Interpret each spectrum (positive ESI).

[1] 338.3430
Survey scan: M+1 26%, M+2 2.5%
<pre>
57.0701 / 80% [C4H9+],
69.0701 / 81% [C5H9+],
71.0858 / 52% [C5H11+],
81.0701 / 48% [C6H9+],
83.0858 / 100% [C6H11+],
85.1014 / 32% [C6H13+],
95.0859 / 52% [C7H11+],
97.0651 / 24% [C6H9O+],
97.1015 / 87% [C7H13+],
100.0760 / 29% [C5H10NO+],
109.1015 / 34% [C8H13+],
111.1172 / 41% [C8H15+],
114.0917 / 40% [C6H12NO+],
121.1015 / 34% [C9H13+],
135.1172 / 46% [C10H15+],
149.1329 / 31% [C11H17+ loss of C11H27NO],
303.3063 / 29% [C22H39+ loss of H2O + NH3],
338.3416 / 29% [C22H44NO+ (precursor)]
</pre>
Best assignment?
Ion C22H44NO+, likely [M+H]+ of C22H43NO; structure open. Class: Fatty Acyls. (p = 0.95). RT 6.5 min. Energy setting: 30.

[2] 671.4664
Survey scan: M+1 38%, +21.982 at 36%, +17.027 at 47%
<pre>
71.0859 / 19% [C5H11+],
81.0700 / 29% [C6H9+],
83.0859 / 21% [C6H11+],
85.1015 / 17% [C6H13+],
89.0600 / 29%,
93.0700 / 12% [C7H9+],
95.0857 / 38% [C7H11+],
97.1014 / 12% [C7H13+],
107.0861 / 10% [C8H11+],
109.1017 / 24% [C8H13+],
121.1016 / 15% [C9H13+],
133.0864 / 15%,
133.1015 / 10% [C10H13+],
261.2234 / 9%,
262.2542 / 100%,
280.2650 / 16%,
313.2754 / 15% [C19H37O3+],
575.5046 / 18% [C37H67O4+ loss of HO4P]
</pre>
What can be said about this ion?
Composition C37H68O8P+; not identified further. A better scan would help confirm this. (p = 0.96). RT 6.5 min. Energy setting: 30.

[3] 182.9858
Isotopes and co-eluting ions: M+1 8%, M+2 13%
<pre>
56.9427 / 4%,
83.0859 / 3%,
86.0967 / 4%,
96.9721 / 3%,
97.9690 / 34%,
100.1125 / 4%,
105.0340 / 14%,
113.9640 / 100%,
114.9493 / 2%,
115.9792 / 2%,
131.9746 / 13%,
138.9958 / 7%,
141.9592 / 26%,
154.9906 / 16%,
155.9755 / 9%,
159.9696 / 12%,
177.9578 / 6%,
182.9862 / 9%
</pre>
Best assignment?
Reads as inorganic or metal-containing ion. (p = 0.80). RT 6.5 min. Energy setting: 30.

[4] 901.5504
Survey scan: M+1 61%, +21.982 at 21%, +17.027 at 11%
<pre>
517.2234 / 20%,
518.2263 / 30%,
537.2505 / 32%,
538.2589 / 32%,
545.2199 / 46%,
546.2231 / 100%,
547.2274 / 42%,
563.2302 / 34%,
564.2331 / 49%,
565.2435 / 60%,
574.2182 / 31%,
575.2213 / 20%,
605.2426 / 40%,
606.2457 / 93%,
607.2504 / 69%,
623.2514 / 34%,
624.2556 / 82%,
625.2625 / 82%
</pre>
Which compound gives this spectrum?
Ion formula probably C55H73N4O7+. A better scan would help confirm this. RT 6.5 min. Energy setting: 30.

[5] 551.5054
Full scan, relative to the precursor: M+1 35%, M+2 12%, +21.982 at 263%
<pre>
67.0546 / 17% [C5H7+],
69.0700 / 14% [C5H9+],
71.0858 / 64% [C5H11+],
81.0702 / 32% [C6H9+],
83.0858 / 30% [C6H11+],
85.1014 / 45% [C6H13+],
95.0858 / 48% [C7H11+],
97.1015 / 16% [C7H13+],
109.1016 / 31% [C8H13+],
123.1173 / 12% [C9H15+],
327.0796 / 14%,
383.1421 / 65%,
384.1463 / 8%,
439.2041 / 100%,
440.2090 / 21%,
495.2672 / 60%,
496.2724 / 17%,
551.5024 / 15% [C35H67O4+ (precursor)]
</pre>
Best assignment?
Composition C35H67O4+; not identified further. (p = 0.98). RT 6.5 min. Energy setting: 30.

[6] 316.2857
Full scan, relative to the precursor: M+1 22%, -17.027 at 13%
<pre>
57.0701 / 3%,
70.0653 / 7% [C4H8N+],
71.0858 / 2%,
88.0759 / 58% [C4H10NO+],
106.0866 / 100% [C4H12NO2+],
107.0903 / 2%,
255.2327 / 24% [C16H31O2+ loss of C2H7NO],
256.2357 / 2%,
298.2749 / 4% [C18H36NO2+ loss of H2O],
316.2841 / 3% [C18H38NO3+ (precursor)]
</pre>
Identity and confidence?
[M+H]+ of C18H37NO3; probably N,N-bis(2-hydroxyethyl)tetradecanamide, CCCCCCCCCCCCCC(=O)N(CCO)CCO or a near isomer. Class: Fatty Acyls. (p = 0.73). RT 6.6 min. Energy setting: 30.
Structure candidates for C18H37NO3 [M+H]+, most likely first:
N,N-bis(2-hydroxyethyl)tetradecanamide, CCCCCCCCCCCCCC(=O)N(CCO)CCO: 0.73
other: 0.27

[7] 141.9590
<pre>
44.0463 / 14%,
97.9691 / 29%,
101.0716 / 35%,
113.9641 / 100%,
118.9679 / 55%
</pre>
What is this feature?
Reads as inorganic or metal-containing ion. (p = 0.65). RT 6.6 min. Energy setting: 30.

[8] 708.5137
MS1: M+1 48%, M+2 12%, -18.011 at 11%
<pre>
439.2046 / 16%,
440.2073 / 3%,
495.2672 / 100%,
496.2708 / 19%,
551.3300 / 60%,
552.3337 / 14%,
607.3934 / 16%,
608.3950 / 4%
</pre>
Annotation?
Candidate ion formulas, none certain: C44H71NO4P+ (68% of fragment height). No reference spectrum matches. RT 6.6 min. Energy setting: 30.

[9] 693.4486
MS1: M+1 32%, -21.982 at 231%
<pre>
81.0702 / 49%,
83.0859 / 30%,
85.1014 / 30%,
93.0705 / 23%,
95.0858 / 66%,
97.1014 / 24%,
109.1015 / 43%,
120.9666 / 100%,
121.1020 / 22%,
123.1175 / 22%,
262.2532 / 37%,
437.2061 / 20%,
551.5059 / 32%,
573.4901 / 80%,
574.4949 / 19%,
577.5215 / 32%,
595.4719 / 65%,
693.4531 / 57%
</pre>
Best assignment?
Precursor loses H3PO4 to 595.4719. Fragments with one fitting formula: 123.1175 C9H15+, 121.1020 C9H13+, 109.1015 C8H13+, 97.1014 C7H13+, 95.0858 C7H11+, 93.0705 C7H9+, 85.1014 C6H13+, 83.0859 C6H11+, 81.0702 C6H9+. No formula scored well. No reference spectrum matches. RT 6.6 min. Energy setting: 30.

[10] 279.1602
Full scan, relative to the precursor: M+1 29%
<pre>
57.0700 / 8% [C4H9+],
81.0700 / 13% [C6H9+ loss of C10H14O4],
95.0861 / 11% [C7H11+ loss of C9H12O4],
109.1015 / 12% [C8H13+ loss of C8H10O4],
149.0235 / 100% [C8H5O3+ loss of C8H18O],
201.0487 / 13%,
219.0566 / 17%
</pre>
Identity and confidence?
[M+H]+ of C16H22O4; probably Dibutyl phthalate, CCCCOC(=O)c1ccccc1C(=O)OCCCC or a near isomer. (p = 0.80). RT 6.6 min. Energy setting: 30.
Structure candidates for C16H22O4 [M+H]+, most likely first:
Dibutyl phthalate, CCCCOC(=O)c1ccccc1C(=O)OCCCC: 0.80
Diisobutyl phthalate, CC(C)COC(=O)c1ccccc1C(=O)OCC(C)C: 0.06
other: 0.14

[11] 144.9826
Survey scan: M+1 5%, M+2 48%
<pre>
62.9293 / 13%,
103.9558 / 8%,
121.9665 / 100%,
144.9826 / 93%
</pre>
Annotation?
Reads as inorganic or metal-containing ion. (p = 0.80). RT 6.6 min. Energy setting: 30.

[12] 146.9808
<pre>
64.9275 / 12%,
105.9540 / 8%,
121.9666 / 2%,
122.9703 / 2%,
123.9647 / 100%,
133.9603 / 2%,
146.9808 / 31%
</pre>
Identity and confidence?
Reads as magnesium adduct ion (MgC2H4N2O2Cl+). (p = 0.69). RT 6.6 min. Energy setting: 30.

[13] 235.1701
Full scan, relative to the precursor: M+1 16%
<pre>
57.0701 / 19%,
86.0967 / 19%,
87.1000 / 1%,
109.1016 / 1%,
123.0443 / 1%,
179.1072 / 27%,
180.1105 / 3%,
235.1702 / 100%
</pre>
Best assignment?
Precursor loses C4H8 to 179.1072. Fragments with one fitting formula: 86.0967 C5H12N+, 57.0701 C4H9+. No formula scored well. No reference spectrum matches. RT 6.6 min. Energy setting: 30.

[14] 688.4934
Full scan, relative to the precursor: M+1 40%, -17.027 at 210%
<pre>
81.0702 / 40% [C6H9+],
83.0858 / 17% [C6H11+],
85.1015 / 28% [C6H13+],
89.0597 / 40%,
93.0702 / 20% [C7H9+],
95.0856 / 51% [C7H11+],
97.1015 / 17% [C7H13+],
109.1015 / 30% [C8H13+],
121.1015 / 28% [C9H13+],
123.1171 / 15% [C9H15+],
133.0866 / 22%,
135.1173 / 20% [C10H15+],
155.0108 / 19% [C3H8O5P+],
261.2224 / 25% [C18H29O+],
313.2768 / 15% [C22H35N+•],
547.4730 / 16% [C35H63O4+ loss of C2H8NO4P],
573.4868 / 100%,
574.4086 / 17%
</pre>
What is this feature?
Composition C37H71NO8P+; not identified further. (p = 0.97). RT 6.6 min. Energy setting: 30.

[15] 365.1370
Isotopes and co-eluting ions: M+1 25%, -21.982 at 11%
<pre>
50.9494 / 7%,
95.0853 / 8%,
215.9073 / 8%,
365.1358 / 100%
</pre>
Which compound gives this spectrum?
Composition C20H22NaO5+; not identified further. A better scan would help confirm this. RT 6.6 min. Energy setting: 30.

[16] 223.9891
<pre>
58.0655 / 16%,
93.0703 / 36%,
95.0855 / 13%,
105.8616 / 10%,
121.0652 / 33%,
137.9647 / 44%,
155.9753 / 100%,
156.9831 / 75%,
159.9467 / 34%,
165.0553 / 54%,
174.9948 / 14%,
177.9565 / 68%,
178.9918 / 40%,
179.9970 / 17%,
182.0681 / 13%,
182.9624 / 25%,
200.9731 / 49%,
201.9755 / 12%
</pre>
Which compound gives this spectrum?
Reads as inorganic or metal-containing ion. A better scan would help confirm this. (p = 0.78). RT 6.6 min. Energy setting: 30.

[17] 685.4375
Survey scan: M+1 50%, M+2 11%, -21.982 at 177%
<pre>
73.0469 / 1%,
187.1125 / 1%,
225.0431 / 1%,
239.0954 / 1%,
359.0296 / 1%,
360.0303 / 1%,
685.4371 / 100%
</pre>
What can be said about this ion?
Reads as siloxane background ion. A better scan would help confirm this. (p = 0.93). RT 6.6 min. Energy setting: 30.

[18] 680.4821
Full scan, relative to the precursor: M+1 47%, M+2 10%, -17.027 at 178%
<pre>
81.0700 / 3%,
89.0598 / 6%,
95.0859 / 4%,
107.0860 / 2%,
109.1011 / 3%,
115.0868 / 6%,
121.1015 / 3%,
262.2519 / 2%,
381.3870 / 3%,
439.2039 / 14% [C26H32O4P+],
440.2103 / 2%,
495.2669 / 100% [C30H40O4P+ loss of C12H27N],
496.2709 / 18%,
551.3295 / 65% [C34H48O4P+ loss of C8H19N],
552.3332 / 14%,
607.3935 / 16% [C38H56O4P+ loss of C4H11N],
608.3957 / 5%
</pre>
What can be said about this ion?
Tentatively Tris(2,4-di-tert-butylphenyl)phosphate, CC(C)(C)c1ccc(OP(=O)(Oc2ccc(C(C)(C)C)cc2C(C)(C)C)Oc2ccc(C(C)(C)C)cc2C(C)(C)C)c(C(C)(C)C)c1 (C42H63O4P, [M+NH4]+). (p = 0.60). RT 6.6 min. Energy setting: 30.
Structure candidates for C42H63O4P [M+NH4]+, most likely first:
Tris(2,4-di-tert-butylphenyl)phosphate, CC(C)(C)c1ccc(OP(=O)(Oc2ccc(C(C)(C)C)cc2C(C)(C)C)Oc2ccc(C(C)(C)C)cc2C(C)(C)C)c(C(C)(C)C)c1: 0.60
other: 0.40

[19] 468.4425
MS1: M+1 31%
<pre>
57.0700 / 6% [C4H9+],
62.0601 / 17% [C2H8NO+],
81.0703 / 4% [C6H9+],
84.0814 / 3%,
85.0652 / 6% [C5H9O+],
89.0600 / 9%,
95.0857 / 3%,
102.0915 / 6% [C5H12NO+],
109.1014 / 3%,
123.1172 / 6% [C9H15+],
133.0864 / 4%,
311.2955 / 36% [C20H39O2+ loss of C9H19NO],
312.2987 / 7%,
328.3235 / 13%,
368.3530 / 100% [C23H46NO2+ loss of C6H12O],
369.3563 / 19%,
412.3790 / 3%,
468.4422 / 34% [C29H58NO3+ (precursor)]
</pre>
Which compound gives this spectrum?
Tentatively CCCCCCCCCCCCCCCCCC(=O)OCCN1C(C)(C)CC(O)CC1(C)C or a related isomer (C29H57NO3, [M+H]+). Class: Fatty Acyls. (p = 0.70). RT 6.6 min. Energy setting: 30.
Structure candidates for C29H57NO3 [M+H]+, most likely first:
CCCCCCCCCCCCCCCCCC(=O)OCCN1C(C)(C)CC(O)CC1(C)C: 0.70
other: 0.30

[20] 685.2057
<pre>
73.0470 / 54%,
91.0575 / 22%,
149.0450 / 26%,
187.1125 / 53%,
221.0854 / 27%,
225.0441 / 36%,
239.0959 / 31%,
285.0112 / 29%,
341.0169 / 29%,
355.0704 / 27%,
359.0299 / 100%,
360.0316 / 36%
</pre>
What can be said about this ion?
Reads as siloxane background ion. (p = 0.95) The spectrum may be mixed. RT 6.6 min. Energy setting: 30.

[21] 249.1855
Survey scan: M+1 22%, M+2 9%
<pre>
57.0701 / 24% [C4H9+ from *C(C)(C)C],
124.0871 / 6%,
125.0913 / 5%,
137.0602 / 9% [C8H9O2+ loss of C8H16],
161.0964 / 3%,
193.1229 / 100% [C12H17O2+ from *c1cc(C(C)=O)cc(C(C)(C)C)c1O],
194.1262 / 8%,
207.1246 / 3%,
249.1857 / 92% [C16H25O2+ (precursor)]
</pre>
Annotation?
Likely 3',5'-Bis(tert-butyl)-4'-hydroxyacetophenone, CC(=O)c1cc(C(C)(C)C)c(O)c(C(C)(C)C)c1 (C16H24O2, [M+H]+). (p = 0.71). RT 6.6 min. Energy setting: 30.
Structure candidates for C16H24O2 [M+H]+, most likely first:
3',5'-Bis(tert-butyl)-4'-hydroxyacetophenone, CC(=O)c1cc(C(C)(C)C)c(O)c(C(C)(C)C)c1: 0.71
methyl 3,5-ditert-butylbenzoate, COC(=O)c1cc(C(C)(C)C)cc(C(C)(C)C)c1: 0.06
3,5-ditert-butyl-2-methoxybenzaldehyde, COc1c(C=O)cc(C(C)(C)C)cc1C(C)(C)C: 0.04
other: 0.19

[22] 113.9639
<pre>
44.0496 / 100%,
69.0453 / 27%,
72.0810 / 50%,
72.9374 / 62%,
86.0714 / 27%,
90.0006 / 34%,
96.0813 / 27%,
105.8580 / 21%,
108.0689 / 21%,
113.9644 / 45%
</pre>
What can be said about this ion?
No formula scored well. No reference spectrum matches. RT 6.6 min. Energy setting: 30.

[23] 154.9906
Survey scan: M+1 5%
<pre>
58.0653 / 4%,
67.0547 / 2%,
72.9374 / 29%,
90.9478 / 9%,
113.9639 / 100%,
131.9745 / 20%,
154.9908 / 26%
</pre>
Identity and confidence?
Reads as inorganic or metal-containing ion. (p = 0.80). RT 6.6 min. Energy setting: 30.

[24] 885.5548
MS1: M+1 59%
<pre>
519.2408 / 6% [C32H31N4O3+],
546.2255 / 2%,
547.2349 / 100% [C33H31N4O4+],
548.2385 / 24%,
579.2615 / 18% [C34H35N4O5+],
580.2643 / 4%,
589.2480 / 2%,
606.2489 / 25% [C35H34N4O6+•],
607.2559 / 83% [C35H35N4O6+],
608.2598 / 20%,
797.5366 / 2%,
857.5596 / 7% [C54H73N4O5+ loss of CO],
858.5648 / 3%
</pre>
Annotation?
Ion C55H73N4O6+, likely [M+H]+ of C55H72N4O6; structure open. Class: Tetrapyrroles and derivatives. (p = 0.88). RT 6.6 min. Energy setting: 30.
Structure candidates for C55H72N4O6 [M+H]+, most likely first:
C=CC1=C(C)C2=NC1=CC1=NC(=C(CC)C1=CO)C=c1[nH]c3c(c1C)C(=O)C(C(=O)OC)C=3C1=NC(=C2)C(C)C1CCC(=O)OCC=C(C)CCCC(C)CCCC(C)CCCC(C)C: 0.30
C=CC1=C(C)C2=NC1=CC1=NC(=CC3=NC4=C(C5=NC(=C2)C(C)C5CCC(=O)OCC=C(C)CCCC(C)CCCC(C)CCCC(C)C)C(O)(C(=O)OC)C(=O)C4=C3C)C(CC)=C1C: 0.07
C=CC1=C2C=C3N=C(C=c4[nH]c5c(c4C)C(=O)C(C(=O)OC)C=5C4=NC(=CC(=N2)C1=CO)C(C)C4CCC(=O)OCC=C(C)CCCC(C)CCCC(C)CCCC(C)C)C(CC)=C3C: 0.04
other: 0.59

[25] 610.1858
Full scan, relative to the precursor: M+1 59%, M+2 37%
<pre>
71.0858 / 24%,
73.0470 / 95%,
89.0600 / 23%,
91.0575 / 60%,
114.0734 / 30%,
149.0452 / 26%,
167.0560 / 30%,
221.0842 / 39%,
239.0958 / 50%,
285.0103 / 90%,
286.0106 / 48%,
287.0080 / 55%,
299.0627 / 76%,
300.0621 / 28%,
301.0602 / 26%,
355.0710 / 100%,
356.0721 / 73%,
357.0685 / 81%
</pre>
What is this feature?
Fragments with one fitting formula: 149.0452 C5H9O5+, 89.0600 C4H9O2+, 71.0858 C5H11+. No formula scored well. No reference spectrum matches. RT 6.6 min. Energy setting: 30.

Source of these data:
Organism: Chryseobacterium timonianum
Mass spectrometer: Thermo Orbitrap Exploris 120
Sample: group: psychrophile; method: positive ion mode; strain: isolate C5; treatment: psychrophilic isolate inoculated, 6.5 C for 10 days; material: sterilized milk culture; chromatography: Reversed phase; ACQUITY UPLC HSS T3 (150 x 2.1mm,1.8um)
Data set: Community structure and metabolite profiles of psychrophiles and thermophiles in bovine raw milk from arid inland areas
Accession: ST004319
